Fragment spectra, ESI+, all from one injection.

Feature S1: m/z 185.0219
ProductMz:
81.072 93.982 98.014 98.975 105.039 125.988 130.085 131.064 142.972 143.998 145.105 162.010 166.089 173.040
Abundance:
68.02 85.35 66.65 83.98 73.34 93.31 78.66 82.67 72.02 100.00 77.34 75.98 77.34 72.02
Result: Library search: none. No confident formula. RT 2.2 min.

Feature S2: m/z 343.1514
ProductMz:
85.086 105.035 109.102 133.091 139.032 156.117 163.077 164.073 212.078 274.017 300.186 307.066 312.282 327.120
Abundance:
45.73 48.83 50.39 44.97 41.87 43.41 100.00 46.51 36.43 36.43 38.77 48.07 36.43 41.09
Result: Tentative composition C20H23O5+. This scan alone may not settle the call. Some main peaks are unassigned, so the spectrum may be mixed. RT 6.3 min.

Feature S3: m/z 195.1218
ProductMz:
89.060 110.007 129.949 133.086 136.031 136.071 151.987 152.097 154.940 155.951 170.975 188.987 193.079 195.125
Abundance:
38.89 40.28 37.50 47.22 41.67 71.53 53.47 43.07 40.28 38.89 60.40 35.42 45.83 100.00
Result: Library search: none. No confident formula. Low-mass fragments fit 89.060 C4H9O2+. RT 2.4 min.

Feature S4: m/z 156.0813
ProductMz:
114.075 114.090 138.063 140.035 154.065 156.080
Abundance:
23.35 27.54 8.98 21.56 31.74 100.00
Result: Tentative composition C11H10N+. RT 8.9 min.

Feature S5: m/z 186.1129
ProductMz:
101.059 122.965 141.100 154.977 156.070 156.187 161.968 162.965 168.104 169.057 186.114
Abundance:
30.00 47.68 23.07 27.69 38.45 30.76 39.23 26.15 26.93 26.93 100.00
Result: Tentative composition C9H16NO3+. Another ion of the same compound would help confirm this. RT 9.0 min.

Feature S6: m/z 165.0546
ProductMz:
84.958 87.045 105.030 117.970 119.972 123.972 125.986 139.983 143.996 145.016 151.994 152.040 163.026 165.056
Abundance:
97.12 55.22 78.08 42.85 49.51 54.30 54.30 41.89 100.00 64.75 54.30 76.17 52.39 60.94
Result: Tentative composition C9H9O3+. Another ion of the same compound would help confirm this. Some main peaks are unassigned, so the spectrum may be mixed. RT 2.5 min.

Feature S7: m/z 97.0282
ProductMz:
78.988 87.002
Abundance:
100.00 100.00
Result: Tentative composition C5H5O2+. May be an in-source fragment. Some main peaks are unassigned, so the spectrum may be mixed. RT 2.8 min.

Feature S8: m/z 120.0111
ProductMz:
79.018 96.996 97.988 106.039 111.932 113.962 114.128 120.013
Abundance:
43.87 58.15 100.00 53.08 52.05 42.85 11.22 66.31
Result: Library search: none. No confident formula. RT 3.4 min.

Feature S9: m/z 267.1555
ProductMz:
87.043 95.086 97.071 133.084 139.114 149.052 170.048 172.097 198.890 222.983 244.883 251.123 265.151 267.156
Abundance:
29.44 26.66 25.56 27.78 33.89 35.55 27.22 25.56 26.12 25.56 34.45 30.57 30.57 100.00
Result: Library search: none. No confident formula. Low-mass fragments fit 95.086 C7H11+, 87.043 C4H7O2+. RT 3.6 min.

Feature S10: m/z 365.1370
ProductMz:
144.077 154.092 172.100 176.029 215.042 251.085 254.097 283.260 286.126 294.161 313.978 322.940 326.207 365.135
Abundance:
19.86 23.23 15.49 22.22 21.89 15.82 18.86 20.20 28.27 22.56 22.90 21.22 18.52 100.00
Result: The ion is C20H22NaO5+. Another ion of the same compound would help confirm this. Some main peaks are unassigned, so the spectrum may be mixed. RT 5.0 min.

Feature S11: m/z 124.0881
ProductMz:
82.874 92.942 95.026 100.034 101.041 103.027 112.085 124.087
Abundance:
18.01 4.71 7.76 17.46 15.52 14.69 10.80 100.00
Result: Tentative composition C6H10N3+. This scan alone may not settle the call. RT 5.4 min.

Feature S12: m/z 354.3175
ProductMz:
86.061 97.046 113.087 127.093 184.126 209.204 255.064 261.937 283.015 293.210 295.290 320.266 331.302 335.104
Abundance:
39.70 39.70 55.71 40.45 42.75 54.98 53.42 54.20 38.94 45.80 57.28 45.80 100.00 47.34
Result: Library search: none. No confident formula. Low-mass fragments fit 86.061 C4H8NO+. RT 6.3 min.

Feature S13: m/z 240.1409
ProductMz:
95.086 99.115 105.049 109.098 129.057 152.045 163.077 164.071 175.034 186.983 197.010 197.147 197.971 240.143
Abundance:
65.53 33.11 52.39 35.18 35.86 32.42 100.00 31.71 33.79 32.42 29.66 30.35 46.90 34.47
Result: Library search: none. No confident formula. Low-mass fragments fit 99.115 C7H15+, 95.086 C7H11+. RT 2.1 min.

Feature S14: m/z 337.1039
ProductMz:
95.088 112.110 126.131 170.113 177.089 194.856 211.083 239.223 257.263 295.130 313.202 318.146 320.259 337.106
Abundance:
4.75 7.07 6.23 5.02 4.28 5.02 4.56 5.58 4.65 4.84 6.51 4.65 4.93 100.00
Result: Tentative composition C18H18NaO5+. Another ion of the same compound would help confirm this. RT 7.8 min.

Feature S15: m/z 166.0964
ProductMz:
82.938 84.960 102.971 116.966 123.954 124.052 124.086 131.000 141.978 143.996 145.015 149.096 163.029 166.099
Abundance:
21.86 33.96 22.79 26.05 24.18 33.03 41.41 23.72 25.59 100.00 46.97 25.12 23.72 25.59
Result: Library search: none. No confident formula. Mass differences fit C2H2O to 124.086. RT 4.1 min.

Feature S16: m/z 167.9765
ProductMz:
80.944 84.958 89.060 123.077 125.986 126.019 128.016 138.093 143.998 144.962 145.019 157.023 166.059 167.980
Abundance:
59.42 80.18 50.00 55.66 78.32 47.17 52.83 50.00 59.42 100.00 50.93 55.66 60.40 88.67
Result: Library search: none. No confident formula. RT 3.0 min.

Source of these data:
Species: Homo sapiens
MS platform: maXis (Bruker Daltonics maXis series)
Preparation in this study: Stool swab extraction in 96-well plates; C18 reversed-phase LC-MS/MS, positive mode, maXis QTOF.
Material: human stool
Study: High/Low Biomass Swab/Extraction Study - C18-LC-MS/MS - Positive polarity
